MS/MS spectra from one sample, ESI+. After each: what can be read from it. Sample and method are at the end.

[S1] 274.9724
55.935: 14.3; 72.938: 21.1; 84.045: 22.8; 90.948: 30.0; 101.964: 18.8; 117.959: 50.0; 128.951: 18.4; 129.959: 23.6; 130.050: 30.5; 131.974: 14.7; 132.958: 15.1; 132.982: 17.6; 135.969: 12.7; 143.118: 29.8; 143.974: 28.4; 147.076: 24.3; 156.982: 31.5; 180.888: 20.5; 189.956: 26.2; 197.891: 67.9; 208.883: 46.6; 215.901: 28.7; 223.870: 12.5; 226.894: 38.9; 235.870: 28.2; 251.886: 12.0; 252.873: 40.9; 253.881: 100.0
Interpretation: Likely inorganic or metal-containing ion. tR 26 s.

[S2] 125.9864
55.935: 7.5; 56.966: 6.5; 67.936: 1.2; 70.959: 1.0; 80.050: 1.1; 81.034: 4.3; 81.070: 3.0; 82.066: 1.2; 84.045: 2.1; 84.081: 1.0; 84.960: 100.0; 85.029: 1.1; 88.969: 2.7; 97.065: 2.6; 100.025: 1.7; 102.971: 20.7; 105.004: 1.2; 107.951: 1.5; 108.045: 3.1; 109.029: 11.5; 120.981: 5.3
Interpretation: Likely calcium adduct ion: CaC3H4NO2+. tR 25 s.

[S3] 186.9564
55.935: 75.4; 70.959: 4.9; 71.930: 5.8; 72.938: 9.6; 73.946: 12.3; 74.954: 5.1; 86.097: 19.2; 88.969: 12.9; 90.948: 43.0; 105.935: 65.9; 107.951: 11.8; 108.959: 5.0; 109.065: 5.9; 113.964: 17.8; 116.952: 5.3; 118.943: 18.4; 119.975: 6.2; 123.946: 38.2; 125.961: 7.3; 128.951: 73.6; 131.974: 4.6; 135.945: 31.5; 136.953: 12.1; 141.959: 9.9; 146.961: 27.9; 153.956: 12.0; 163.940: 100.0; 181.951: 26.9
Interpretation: Likely inorganic or metal-containing ion. tR 25 s.

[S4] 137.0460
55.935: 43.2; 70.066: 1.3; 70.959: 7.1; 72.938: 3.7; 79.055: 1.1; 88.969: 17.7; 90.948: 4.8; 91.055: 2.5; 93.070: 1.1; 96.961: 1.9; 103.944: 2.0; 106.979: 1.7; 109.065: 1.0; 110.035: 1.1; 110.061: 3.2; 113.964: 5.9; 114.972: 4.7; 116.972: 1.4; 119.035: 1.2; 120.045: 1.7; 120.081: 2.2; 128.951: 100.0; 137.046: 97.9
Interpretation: Composition C5H5N4O+; not identified further. A better scan would help confirm this. Much of the strong signal is not assigned to this ion. tR 27 s.

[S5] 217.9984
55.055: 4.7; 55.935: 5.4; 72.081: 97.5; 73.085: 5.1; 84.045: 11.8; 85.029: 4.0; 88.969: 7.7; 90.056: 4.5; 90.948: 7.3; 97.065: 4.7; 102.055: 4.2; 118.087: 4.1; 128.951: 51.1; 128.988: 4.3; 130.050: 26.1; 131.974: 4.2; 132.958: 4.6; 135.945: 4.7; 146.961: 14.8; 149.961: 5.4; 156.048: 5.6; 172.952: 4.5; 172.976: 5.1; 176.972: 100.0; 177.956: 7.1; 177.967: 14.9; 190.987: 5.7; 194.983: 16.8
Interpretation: Likely inorganic or metal-containing ion. A better scan would help confirm this. tR 26 s.

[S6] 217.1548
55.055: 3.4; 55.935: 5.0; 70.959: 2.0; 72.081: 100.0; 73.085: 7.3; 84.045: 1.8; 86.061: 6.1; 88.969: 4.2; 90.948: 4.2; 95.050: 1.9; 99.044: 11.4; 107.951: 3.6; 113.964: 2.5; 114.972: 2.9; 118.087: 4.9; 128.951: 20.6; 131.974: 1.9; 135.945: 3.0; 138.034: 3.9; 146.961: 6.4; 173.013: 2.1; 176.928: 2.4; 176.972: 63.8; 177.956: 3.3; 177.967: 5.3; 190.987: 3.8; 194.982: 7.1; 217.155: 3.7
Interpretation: C10H21N2O3+; most likely C10H20N2O3 as [M+H]+. No structure assigned. Likely class: Carboxylic acids and derivatives. A better scan would help confirm this. tR 28 s.
Possible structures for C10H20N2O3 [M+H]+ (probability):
  Valylvaline, CC(C)C(N)C(=O)NC(C(=O)O)C(C)C (17%)
  none of these (83%)
Assigned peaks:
  72.081 = C4H10N+
  86.061 = C4H8NO+
  99.044 = C5H7O2+
  118.087 = C5H12NO2+
  217.155 = precursor

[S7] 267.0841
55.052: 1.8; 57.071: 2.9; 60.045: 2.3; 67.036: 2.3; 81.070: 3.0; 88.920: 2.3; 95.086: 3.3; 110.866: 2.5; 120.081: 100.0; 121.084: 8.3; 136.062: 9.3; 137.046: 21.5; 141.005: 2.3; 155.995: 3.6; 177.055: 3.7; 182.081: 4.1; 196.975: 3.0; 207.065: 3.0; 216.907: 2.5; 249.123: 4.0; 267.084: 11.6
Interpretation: By mass alone: 137.046 C5H5N4O+, 136.062 C5H6N5+, 120.081 C8H10N+. Ranked ion formulas (unconfirmed): C9H11N6O4+ (score 0.12, explains 48%). tR 27 s.

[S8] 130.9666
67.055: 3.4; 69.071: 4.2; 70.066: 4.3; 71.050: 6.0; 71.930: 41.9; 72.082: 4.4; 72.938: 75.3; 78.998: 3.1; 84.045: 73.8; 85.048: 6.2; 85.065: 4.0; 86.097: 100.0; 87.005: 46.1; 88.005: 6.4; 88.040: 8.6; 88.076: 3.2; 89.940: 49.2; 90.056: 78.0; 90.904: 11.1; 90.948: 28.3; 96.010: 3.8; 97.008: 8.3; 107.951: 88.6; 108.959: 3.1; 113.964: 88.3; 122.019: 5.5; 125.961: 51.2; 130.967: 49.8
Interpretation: Likely iron adduct ion: FeC2H5NO2+. tR 26 s.

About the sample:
Organism: Homo sapiens
Acquired on: Q Exactive
Study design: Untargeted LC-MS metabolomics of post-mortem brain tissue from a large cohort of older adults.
Material: brain tissue
Project: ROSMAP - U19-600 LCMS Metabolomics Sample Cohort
Tags: brain
